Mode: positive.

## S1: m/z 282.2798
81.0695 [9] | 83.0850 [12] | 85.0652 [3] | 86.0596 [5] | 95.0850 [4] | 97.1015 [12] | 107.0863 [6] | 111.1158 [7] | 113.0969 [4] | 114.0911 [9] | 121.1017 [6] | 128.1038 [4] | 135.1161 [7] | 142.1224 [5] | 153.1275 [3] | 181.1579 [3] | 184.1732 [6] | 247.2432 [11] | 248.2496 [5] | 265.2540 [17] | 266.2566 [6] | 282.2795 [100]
Ion formula C18H36NO+; adduct and structure open. Likely class: Fatty Acyls. It comes off at 9.3 min.
Peak assignments: 81.0695 = C6H9+ | 83.0850 = C6H11+ | 85.0652 = C5H9O+ | 86.0596 = C4H8NO+ | 95.0850 = C7H11+ | 97.1015 = C7H13+ | 107.0863 = C8H11+ | 113.0969 = C7H13O+ | 114.0911 = C6H12NO+ | 121.1017 = C9H13+ | 135.1161 = C10H15+ | 142.1224 = C8H16NO+ | 153.1275 = C10H17O+ | 181.1579 = C12H21O+ | 282.2795 = C18H36NO+ (precursor)

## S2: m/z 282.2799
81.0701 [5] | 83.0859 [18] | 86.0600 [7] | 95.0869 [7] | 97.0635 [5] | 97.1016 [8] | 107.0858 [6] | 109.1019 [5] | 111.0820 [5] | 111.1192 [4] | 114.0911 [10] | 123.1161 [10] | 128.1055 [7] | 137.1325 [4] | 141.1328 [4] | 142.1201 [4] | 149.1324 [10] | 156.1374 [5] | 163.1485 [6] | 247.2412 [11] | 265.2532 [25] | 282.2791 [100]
Tentatively the lipid FA 18:1 amide (C18H35NO, [M+H]+). It comes off at 9.3 min.
Peak assignments: 81.0701 = C6H9+ | 83.0859 = C6H11+ | 86.0600 = C4H8NO+ | 97.1016 = C7H13+ | 107.0858 = C8H11+ | 109.1019 = C8H13+ | 114.0911 = C6H12NO+ | 123.1161 = C9H15+ | 137.1325 = C10H17+ | 149.1324 = C11H17+ | 156.1374 = C9H18NO+ | 247.2412 = C18H31+ | 265.2532 = C18H33O+ | 282.2791 = C18H36NO+ (precursor)

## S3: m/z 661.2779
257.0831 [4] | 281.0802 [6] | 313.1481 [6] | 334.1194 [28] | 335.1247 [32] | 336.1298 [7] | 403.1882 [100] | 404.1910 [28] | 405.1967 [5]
Likely formula C39H42O8 ([M+Na]+, ion C39H42NaO8+). It comes off at 9.4 min.
Peak assignments: 281.0802 = C17H13O4+ | 334.1194 = C21H18O4+• | 335.1247 = C19H20NaO4+ | 403.1882 = C24H28NaO4+

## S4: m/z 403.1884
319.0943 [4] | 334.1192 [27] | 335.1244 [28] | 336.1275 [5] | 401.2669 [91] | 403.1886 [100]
Likely formula C24H28O4 ([M+Na]+, ion C24H28NaO4+). It comes off at 9.4 min.

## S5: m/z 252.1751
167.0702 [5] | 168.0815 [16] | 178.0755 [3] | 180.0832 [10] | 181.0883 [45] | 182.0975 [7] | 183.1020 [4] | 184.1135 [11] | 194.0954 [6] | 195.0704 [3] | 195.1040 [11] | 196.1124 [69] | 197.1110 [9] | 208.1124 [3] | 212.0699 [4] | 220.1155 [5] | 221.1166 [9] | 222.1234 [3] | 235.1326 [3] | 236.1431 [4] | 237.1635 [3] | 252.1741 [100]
Likely formula C18H21N ([M+H]+, ion C18H22N+). Likely class: Indoles and derivatives. It comes off at 9.4 min.
Peak assignments: 168.0815 = C12H10N+ | 181.0883 = C13H11N+• | 195.1040 = C14H13N+• | 196.1124 = C14H14N+ | 208.1124 = C15H14N+ | 236.1431 = C17H18N+ | 252.1741 = C18H22N+ (precursor)

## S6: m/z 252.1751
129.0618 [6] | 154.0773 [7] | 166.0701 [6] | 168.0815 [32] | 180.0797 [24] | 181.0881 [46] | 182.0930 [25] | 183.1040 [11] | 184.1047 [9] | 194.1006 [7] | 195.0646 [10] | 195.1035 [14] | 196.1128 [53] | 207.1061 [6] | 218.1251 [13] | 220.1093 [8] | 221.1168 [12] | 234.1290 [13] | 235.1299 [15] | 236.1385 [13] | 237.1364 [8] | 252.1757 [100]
Likely formula C18H21N ([M+H]+, ion C18H22N+). It comes off at 9.4 min.

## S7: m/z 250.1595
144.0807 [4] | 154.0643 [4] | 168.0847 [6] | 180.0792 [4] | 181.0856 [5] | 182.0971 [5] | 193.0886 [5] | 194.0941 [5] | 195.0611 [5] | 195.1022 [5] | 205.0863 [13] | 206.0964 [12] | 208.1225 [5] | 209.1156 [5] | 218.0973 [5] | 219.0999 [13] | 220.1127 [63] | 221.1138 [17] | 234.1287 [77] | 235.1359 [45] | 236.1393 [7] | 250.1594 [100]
Ion formula C18H20N+; adduct and structure open. A better scan would help confirm this. It comes off at 9.6 min.
Peak assignments: 144.0807 = C10H10N+ | 154.0643 = C11H8N+ | 182.0971 = C13H12N+ | 206.0964 = C15H12N+ | 220.1127 = C16H14N+ | 234.1287 = C17H16N+ | 235.1359 = C17H17N+• | 250.1594 = C18H20N+ (precursor)

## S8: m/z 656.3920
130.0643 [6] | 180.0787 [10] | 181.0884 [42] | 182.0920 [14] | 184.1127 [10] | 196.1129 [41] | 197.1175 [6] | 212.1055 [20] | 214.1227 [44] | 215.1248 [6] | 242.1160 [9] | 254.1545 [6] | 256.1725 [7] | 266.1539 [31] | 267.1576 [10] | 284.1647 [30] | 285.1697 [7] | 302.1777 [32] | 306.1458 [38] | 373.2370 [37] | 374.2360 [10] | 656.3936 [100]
Formula: undetermined. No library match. It comes off at 9.6 min.

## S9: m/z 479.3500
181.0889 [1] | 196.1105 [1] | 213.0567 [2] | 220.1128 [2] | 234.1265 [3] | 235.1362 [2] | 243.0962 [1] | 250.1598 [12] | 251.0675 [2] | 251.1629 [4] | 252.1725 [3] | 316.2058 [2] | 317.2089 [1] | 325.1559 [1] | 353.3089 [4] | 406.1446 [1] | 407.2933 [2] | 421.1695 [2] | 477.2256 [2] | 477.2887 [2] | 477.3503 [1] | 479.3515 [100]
Ion formula probably C30H48NaO3+. A better scan would help confirm this. It comes off at 9.6 min.

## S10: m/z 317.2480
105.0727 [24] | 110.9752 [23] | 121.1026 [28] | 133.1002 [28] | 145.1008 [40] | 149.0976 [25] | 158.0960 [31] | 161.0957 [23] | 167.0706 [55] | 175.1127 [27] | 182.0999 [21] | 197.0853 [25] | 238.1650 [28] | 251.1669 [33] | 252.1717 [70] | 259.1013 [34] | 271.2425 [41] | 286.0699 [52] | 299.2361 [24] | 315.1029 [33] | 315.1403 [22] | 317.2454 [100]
Precursor loses H2O to 299.2361, CH2O2 to 271.2425. By mass alone: 145.1008 C11H13+. Formula: undetermined. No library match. It comes off at 9.6 min.

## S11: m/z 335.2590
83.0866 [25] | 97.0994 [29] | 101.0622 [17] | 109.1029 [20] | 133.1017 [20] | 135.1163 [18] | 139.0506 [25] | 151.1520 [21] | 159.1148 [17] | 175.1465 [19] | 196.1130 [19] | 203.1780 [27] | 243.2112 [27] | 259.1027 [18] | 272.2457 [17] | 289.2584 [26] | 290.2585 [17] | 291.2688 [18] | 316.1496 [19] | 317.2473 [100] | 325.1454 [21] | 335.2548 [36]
Ion formula C21H35O3+; adduct and structure open. Some main peaks are unassigned, so the spectrum may be mixed. It comes off at 9.7 min.

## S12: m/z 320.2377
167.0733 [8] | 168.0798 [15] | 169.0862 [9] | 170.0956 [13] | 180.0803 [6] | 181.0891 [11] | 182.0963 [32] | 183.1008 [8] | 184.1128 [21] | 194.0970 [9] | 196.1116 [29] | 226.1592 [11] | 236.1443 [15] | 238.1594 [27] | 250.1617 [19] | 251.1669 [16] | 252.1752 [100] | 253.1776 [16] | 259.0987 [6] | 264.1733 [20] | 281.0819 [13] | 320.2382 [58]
Likely formula C23H29N ([M+H]+, ion C23H30N+). It comes off at 9.7 min.
Peak assignments: 170.0956 = C12H12N+ | 180.0803 = C13H10N+ | 181.0891 = C13H11N+• | 182.0963 = C13H12N+ | 184.1128 = C13H14N+ | 194.0970 = C14H12N+ | 196.1116 = C14H14N+ | 226.1592 = C16H20N+ | 236.1443 = C17H18N+ | 238.1594 = C17H20N+ | 251.1669 = C18H21N+• | 252.1752 = C18H22N+ | 320.2382 = C23H30N+ (precursor)

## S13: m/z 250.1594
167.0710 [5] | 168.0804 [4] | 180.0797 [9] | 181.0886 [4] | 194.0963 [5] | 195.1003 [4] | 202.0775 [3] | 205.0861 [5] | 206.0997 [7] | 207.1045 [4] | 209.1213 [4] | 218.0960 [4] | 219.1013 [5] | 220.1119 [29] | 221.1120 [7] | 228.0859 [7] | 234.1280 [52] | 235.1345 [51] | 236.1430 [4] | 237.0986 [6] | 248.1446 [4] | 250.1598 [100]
Likely formula C18H19N ([M+H]+, ion C18H20N+). It comes off at 9.8 min.

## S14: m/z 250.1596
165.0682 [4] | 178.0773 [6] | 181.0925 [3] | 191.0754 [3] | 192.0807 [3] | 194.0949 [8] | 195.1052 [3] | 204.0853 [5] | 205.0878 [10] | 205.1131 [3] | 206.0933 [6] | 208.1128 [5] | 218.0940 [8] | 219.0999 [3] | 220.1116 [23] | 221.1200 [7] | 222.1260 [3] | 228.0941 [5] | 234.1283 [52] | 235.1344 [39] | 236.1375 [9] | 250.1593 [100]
Likely formula C18H19N ([M+H]+, ion C18H20N+). It comes off at 9.8 min.
Peak assignments: 178.0773 = C14H10+• | 192.0807 = C14H10N+ | 208.1128 = C15H14N+ | 220.1116 = C16H14N+ | 221.1200 = C16H15N+• | 234.1283 = C17H16N+ | 250.1593 = C18H20N+ (precursor)

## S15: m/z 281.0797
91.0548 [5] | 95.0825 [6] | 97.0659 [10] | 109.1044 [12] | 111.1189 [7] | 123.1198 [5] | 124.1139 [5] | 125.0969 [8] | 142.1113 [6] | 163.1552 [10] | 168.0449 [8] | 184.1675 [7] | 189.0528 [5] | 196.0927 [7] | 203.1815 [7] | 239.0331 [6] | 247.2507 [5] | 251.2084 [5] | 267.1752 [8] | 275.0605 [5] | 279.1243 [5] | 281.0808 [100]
Precursor loses C3H6 to 239.0331. By mass alone: 91.0548 C7H7+. Formula: undetermined. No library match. It comes off at 9.8 min.

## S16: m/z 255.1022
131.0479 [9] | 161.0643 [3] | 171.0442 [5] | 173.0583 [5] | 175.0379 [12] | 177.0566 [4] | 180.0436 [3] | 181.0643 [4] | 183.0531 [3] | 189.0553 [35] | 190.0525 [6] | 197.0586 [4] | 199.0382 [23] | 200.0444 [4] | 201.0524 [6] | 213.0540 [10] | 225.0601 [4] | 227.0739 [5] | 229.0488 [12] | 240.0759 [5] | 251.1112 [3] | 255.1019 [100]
Likely formula C16H14O3 ([M+H]+, ion C16H15O3+). Likely class: Coumarins and derivatives. It comes off at 9.8 min.
Peak assignments: 171.0442 = C11H7O2+ | 181.0643 = C13H9O+ | 189.0553 = C11H9O3+ | 199.0382 = C12H7O3+ | 213.0540 = C13H9O3+ | 255.1019 = C16H15O3+ (precursor)
Chance of each structure for C16H14O3 [M+H]+: 3-(alpha,alpha-dimethylallyl)psoralen, C=CC(C)(C)c1cc2cc3ccoc3cc2oc1=O, p=0.35 | spiro[cyclopentane-1,8'-pyrano[2,3-f]chromene]-2'-one, O=c1ccc2ccc3c(c2o1)C=CC1(CCCC1)O3, p=0.07 | none of these, p=0.58

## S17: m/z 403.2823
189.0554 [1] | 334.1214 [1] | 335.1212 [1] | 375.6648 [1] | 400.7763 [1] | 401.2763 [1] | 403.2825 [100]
Ion formula probably C23H40NaO4+. Another ion of the same compound would help confirm this. It comes off at 10.0 min.

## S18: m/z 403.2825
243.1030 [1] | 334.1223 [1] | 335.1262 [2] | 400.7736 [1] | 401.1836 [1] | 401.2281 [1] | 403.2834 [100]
Ion formula probably C23H40NaO4+. Another ion of the same compound would help confirm this. It comes off at 10.0 min.

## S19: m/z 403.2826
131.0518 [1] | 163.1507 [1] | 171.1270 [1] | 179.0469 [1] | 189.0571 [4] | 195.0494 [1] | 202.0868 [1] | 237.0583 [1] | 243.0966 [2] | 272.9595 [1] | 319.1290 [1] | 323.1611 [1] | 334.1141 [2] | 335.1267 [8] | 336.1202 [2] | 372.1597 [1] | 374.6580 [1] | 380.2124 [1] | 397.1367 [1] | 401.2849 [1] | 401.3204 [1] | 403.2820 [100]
Ion formula probably C23H40NaO4+. Another ion of the same compound would help confirm this. It comes off at 10.0 min.

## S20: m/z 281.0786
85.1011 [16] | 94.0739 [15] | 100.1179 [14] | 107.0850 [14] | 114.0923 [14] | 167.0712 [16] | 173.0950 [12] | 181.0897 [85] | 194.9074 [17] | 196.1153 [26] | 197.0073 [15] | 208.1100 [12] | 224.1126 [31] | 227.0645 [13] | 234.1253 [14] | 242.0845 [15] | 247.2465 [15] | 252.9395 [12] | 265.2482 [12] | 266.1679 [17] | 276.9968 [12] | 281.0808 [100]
By mass alone: 107.0850 C8H11+, 85.1011 C6H13+. Formula: undetermined. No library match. It comes off at 10.1 min.

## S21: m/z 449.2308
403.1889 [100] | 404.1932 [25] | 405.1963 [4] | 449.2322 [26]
Likely formula C26H34O5 ([M+Na]+, ion C26H34NaO5+). It comes off at 10.2 min.
Peak assignments: 403.1889 = C24H28NaO4+ | 449.2322 = C26H34NaO5+ (precursor)

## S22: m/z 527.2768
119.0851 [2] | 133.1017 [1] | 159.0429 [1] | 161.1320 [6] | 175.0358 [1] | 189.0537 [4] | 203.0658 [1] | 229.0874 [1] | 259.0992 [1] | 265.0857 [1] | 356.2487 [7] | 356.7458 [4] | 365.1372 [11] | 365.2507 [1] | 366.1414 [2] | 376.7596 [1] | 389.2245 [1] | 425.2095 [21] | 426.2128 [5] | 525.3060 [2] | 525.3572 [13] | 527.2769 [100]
By mass alone: 161.1320 C12H17+, 133.1017 C10H13+, 119.0851 C9H11+. Formula: undetermined. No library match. It comes off at 10.2 min.

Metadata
Organism or sample type: Citrus sinensis
Instrument: maXis 4G
Study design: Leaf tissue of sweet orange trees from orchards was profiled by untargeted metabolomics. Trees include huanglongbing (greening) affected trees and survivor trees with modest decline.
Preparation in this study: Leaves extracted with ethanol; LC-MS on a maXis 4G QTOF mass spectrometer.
Extract: ethanol
Method: maXis 4G LC-MS
Material: leaf
Project: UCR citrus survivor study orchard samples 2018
